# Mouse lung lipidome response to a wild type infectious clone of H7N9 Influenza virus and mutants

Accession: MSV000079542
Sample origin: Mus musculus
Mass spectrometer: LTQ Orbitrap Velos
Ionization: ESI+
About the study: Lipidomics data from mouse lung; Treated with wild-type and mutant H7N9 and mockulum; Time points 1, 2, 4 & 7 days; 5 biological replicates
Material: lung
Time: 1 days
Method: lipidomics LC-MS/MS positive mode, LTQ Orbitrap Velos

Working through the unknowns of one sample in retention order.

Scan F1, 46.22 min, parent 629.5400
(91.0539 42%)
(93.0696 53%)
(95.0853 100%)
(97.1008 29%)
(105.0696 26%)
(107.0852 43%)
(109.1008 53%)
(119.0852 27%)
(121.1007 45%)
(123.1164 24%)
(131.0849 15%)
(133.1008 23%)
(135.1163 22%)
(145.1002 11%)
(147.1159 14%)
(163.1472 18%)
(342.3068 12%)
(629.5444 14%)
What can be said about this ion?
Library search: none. Tentative formulas, best first: C36H73N2O6+, score 0.23. Small ions: 163.1472 C12H19+, 147.1159 C11H15+, 145.1002 C11H13+, 135.1163 C10H15+, 133.1008 C10H13+, 131.0849 C10H11+, 123.1164 C9H15+, 121.1007 C9H13+, 119.0852 C9H11+, 109.1008 C8H13+, 107.0852 C8H11+, 105.0696 C8H9+, 97.1008 C7H13+, 95.0853 C7H11+, 93.0696 C7H9+, 91.0539 C7H7+. Possible markers: 91.0539 (benzyl or tropylium).

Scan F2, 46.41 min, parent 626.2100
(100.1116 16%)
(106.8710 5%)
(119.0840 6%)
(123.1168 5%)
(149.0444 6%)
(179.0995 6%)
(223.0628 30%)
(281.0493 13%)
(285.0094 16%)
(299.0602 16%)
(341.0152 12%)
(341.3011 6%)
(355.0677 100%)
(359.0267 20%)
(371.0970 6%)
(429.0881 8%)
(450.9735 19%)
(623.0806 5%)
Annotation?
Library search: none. Formula: undetermined. Small ions: 123.1168 C9H15+, 100.1116 C6H14N+.

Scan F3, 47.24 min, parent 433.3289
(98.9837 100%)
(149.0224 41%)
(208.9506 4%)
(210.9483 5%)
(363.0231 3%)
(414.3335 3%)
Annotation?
Ion formula probably C27H45O4+. This scan alone may not settle the call. Much of the strong signal is not assigned to this ion.

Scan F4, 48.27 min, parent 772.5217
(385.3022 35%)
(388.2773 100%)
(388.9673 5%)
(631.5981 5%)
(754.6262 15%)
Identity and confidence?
The ion is C45H75NO7P+. This scan alone may not settle the call.

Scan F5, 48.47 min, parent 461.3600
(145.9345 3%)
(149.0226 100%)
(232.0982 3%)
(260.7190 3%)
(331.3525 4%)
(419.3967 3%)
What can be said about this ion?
Ion formula probably C29H49O4+.
Fragment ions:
149.0226 C8H5O3+
Ranked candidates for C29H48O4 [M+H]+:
1-O-decyl 2-O-undecyl benzene-1,2-dicarboxylate, CCCCCCCCCCCOC(=O)c1ccccc1C(=O)OCCCCCCCCCC (0.16)
2-O-hexan-3-yl 1-O-pentadecyl benzene-1,2-dicarboxylate, CCCCCCCCCCCCCCCOC(=O)c1ccccc1C(=O)OC(CC)CCC (0.03)
other (0.81)

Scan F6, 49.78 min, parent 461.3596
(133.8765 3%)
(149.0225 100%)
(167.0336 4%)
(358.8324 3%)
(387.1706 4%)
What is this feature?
Likely formula C29H48O4 ([M+H]+, ion C29H49O4+). Likely class: Benzene and substituted derivatives.
Fragment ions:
149.0225 C8H5O3+
167.0336 C8H7O4+
Ranked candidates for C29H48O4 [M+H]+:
1-O-decyl 2-O-undecyl benzene-1,2-dicarboxylate, CCCCCCCCCCCOC(=O)c1ccccc1C(=O)OCCCCCCCCCC (0.16)
2-henicosoxycarbonylbenzoic acid, CCCCCCCCCCCCCCCCCCCCCOC(=O)c1ccccc1C(=O)O (0.10)
2-O-heptan-2-yl 1-O-tetradecyl benzene-1,2-dicarboxylate, CCCCCCCCCCCCCCOC(=O)c1ccccc1C(=O)OC(C)CCCCC (0.03)
other (0.71)

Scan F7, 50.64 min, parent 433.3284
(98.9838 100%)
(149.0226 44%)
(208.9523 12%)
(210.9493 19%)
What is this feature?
Ion formula probably C27H45O4+. Much of the strong signal is not assigned to this ion.

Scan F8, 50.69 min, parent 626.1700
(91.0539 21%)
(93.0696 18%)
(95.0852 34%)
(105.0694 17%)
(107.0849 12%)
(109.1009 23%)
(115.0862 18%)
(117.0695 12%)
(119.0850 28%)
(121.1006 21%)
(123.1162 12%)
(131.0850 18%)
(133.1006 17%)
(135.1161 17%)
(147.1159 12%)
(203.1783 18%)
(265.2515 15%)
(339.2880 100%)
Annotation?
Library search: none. Formula: undetermined. Small ions: 147.1159 C11H15+, 135.1161 C10H15+, 133.1006 C10H13+, 131.0850 C10H11+, 123.1162 C9H15+, 121.1006 C9H13+, 119.0850 C9H11+, 117.0695 C9H9+, 115.0862 C5H11N2O+, 109.1009 C8H13+, 107.0849 C8H11+, 105.0694 C8H9+, 95.0852 C7H11+, 93.0696 C7H9+, 91.0539 C7H7+. Possible markers: 91.0539 (benzyl or tropylium).

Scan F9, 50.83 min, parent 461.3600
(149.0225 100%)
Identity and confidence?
Ion formula probably C29H49O4+. Likely class: Benzene and substituted derivatives.
Fragment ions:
149.0225 C8H5O3+
Ranked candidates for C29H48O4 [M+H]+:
1-O-decyl 2-O-undecyl benzene-1,2-dicarboxylate, CCCCCCCCCCCOC(=O)c1ccccc1C(=O)OCCCCCCCCCC (0.22)
1-O-decyl 2-O-(9-methyldecyl) benzene-1,2-dicarboxylate, CCCCCCCCCCOC(=O)c1ccccc1C(=O)OCCCCCCCCC(C)C (0.06)
2-O-(8-methylnonyl) 1-O-undecyl benzene-1,2-dicarboxylate, CCCCCCCCCCCOC(=O)c1ccccc1C(=O)OCCCCCCCC(C)C (0.04)
CCCCCCCCCCCCCCOC(=O)c1ccccc1C(=O)OC(C)CCC(C)C (0.04)
1-O-butyl 2-O-heptadecyl benzene-1,2-dicarboxylate, CCCCCCCCCCCCCCCCCOC(=O)c1ccccc1C(=O)OCCCC (0.03)
other (0.61)

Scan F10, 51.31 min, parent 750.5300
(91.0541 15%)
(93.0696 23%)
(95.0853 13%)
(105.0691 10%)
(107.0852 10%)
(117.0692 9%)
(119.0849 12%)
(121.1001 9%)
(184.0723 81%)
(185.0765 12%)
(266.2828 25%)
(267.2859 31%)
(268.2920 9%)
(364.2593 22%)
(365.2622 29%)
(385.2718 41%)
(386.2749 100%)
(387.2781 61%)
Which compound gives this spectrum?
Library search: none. Formula: undetermined. Small ions: 121.1001 C9H13+, 119.0849 C9H11+, 117.0692 C9H9+, 107.0852 C8H11+, 105.0691 C8H9+, 95.0853 C7H11+, 93.0696 C7H9+, 91.0541 C7H7+. Possible markers: 91.0541 (benzyl or tropylium).

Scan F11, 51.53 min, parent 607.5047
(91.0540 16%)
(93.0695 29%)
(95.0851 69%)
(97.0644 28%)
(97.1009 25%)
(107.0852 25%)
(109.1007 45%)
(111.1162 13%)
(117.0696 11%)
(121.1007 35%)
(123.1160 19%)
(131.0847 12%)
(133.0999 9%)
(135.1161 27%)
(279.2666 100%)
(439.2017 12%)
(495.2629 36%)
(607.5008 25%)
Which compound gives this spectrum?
Ion formula probably C41H67O3+.
Fragment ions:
91.0540 C7H7+
93.0695 C7H9+
95.0851 C7H11+
97.0644 C6H9O+
97.1009 C7H13+
107.0852 C8H11+
109.1007 C8H13+
111.1162 C8H15+
117.0696 C9H9+
121.1007 C9H13+
123.1160 C9H15+
131.0847 C10H11+
133.0999 C10H13+
135.1161 C10H15+
279.2666 C19H35O+
607.5008 C41H67O3+ precursor

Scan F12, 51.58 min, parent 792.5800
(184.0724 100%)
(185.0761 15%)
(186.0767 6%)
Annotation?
Likely formula C46H82NO7P ([M+H]+, ion C46H83NO7P+). Likely class: Glycerophospholipids.
Fragment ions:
184.0724 C5H15NO4P+

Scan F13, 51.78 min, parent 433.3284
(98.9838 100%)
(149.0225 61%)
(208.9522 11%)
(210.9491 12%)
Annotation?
Ion formula probably C27H45O4+. Much of the strong signal is not assigned to this ion.

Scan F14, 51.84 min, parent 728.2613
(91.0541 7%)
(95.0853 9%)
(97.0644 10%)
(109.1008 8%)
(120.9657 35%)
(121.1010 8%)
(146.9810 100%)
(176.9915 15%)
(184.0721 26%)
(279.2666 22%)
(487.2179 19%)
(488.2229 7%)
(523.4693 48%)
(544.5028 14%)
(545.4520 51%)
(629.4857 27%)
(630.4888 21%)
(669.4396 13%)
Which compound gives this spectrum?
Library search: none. Formula: undetermined. Small ions: 121.1010 C9H13+, 109.1008 C8H13+, 97.0644 C6H9O+, 95.0853 C7H11+, 91.0541 C7H7+.

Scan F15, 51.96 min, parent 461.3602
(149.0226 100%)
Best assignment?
Ion formula probably C29H49O4+. Likely class: Benzene and substituted derivatives.
Fragment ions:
149.0226 C8H5O3+
Ranked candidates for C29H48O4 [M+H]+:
1-O-decyl 2-O-undecyl benzene-1,2-dicarboxylate, CCCCCCCCCCCOC(=O)c1ccccc1C(=O)OCCCCCCCCCC (0.22)
1-O-decyl 2-O-(9-methyldecyl) benzene-1,2-dicarboxylate, CCCCCCCCCCOC(=O)c1ccccc1C(=O)OCCCCCCCCC(C)C (0.07)
2-O-(8-methylnonyl) 1-O-undecyl benzene-1,2-dicarboxylate, CCCCCCCCCCCOC(=O)c1ccccc1C(=O)OCCCCCCCC(C)C (0.04)
CCCCCCCCCCCCCCOC(=O)c1ccccc1C(=O)OC(C)CCC(C)C (0.04)
1-O-butyl 2-O-heptadecyl benzene-1,2-dicarboxylate, CCCCCCCCCCCCCCCCCOC(=O)c1ccccc1C(=O)OCCCC (0.03)
other (0.60)

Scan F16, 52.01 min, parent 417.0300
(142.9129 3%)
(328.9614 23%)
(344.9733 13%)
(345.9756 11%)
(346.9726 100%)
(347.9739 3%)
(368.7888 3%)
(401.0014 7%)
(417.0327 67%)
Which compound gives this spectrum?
Likely inorganic or metal-containing ion.

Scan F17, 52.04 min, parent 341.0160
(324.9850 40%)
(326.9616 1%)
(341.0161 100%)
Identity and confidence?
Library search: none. Tentative formulas, best first: C14H14ClN2O2S2+, score 0.40.

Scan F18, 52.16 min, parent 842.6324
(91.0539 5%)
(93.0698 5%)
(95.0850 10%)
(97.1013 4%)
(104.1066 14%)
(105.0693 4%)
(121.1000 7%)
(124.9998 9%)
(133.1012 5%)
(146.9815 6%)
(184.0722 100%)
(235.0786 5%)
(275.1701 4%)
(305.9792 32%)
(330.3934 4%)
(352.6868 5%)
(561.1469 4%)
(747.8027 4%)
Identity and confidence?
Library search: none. Formula: undetermined. Small ions: 121.1000 C9H13+, 104.1066 C5H14NO+, 95.0850 C7H11+, 91.0539 C7H7+.

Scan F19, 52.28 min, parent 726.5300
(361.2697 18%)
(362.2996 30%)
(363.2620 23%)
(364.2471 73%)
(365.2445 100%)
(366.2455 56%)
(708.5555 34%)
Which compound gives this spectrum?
Ion formula probably C41H75NO7P+. The selected precursor is its M+2 isotope peak.

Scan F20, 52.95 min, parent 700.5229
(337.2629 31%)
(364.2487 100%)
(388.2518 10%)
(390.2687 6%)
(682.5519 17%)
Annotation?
The ion is C39H75NO7P+. This scan alone may not settle the call.

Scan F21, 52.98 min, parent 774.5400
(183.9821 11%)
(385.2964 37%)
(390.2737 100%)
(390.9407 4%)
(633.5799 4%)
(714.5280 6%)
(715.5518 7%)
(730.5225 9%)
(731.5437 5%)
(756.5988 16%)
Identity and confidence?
The ion is C45H77NO7P+. Likely class: Glycerophospholipids. This scan alone may not settle the call.
Fragment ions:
385.2964 C25H39NO2+•
390.2737 C20H41NO4P+

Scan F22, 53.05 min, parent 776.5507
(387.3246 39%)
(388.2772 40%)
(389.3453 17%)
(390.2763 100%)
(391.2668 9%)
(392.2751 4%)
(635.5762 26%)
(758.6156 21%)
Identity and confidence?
Ion formula probably C45H79NO7P+. This scan alone may not settle the call.
Fragment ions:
387.3246 C26H43O2+
635.5762 C44H75O2+ (loss of CH4NO5P)

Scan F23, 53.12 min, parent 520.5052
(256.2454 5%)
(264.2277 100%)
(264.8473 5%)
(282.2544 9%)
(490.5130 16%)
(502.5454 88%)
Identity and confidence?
Ion formula probably C34H66NO2+. This scan alone may not settle the call. Much of the strong signal is not assigned to this ion.

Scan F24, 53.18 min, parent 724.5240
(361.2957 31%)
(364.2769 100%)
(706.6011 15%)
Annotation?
Ion formula probably C41H75NO7P+. This scan alone may not settle the call.

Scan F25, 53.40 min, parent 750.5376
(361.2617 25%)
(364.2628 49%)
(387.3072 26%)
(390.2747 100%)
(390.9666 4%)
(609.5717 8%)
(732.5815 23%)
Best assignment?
Ion formula probably C43H77NO7P+. Likely class: Glycerophospholipids.
Fragment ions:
364.2628 C25H34NO+
390.2747 C20H41NO4P+
